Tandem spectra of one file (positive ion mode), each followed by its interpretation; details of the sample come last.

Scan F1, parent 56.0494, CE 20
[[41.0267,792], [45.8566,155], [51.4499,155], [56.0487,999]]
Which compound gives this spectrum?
Tentative composition C3H6N+. A better scan would help confirm this. Estimated probability 0.88. Retention 6.9 min.
Possible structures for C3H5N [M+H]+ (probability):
Propionitrile, CCC#N (24%)
Propargylamine, C#CCN (7%)
other (69%)

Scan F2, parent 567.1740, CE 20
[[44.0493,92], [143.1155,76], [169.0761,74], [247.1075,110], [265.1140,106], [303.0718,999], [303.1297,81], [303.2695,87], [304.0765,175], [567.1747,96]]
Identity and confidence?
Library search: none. No formula scored well. Low-mass fragments fit 44.0493 C2H6N+. Retention 7.0 min.

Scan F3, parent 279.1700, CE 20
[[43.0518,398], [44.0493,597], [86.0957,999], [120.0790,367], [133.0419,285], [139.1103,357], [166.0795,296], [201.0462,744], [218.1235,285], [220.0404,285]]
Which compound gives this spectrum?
Tentative composition C15H23N2O3+. A better scan would help confirm this. Some main peaks are unassigned, so the spectrum may be mixed. Retention 7.0 min.

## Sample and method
Organism: Homo sapiens
Acquired on: Bruker TIMS tof MS
Preparation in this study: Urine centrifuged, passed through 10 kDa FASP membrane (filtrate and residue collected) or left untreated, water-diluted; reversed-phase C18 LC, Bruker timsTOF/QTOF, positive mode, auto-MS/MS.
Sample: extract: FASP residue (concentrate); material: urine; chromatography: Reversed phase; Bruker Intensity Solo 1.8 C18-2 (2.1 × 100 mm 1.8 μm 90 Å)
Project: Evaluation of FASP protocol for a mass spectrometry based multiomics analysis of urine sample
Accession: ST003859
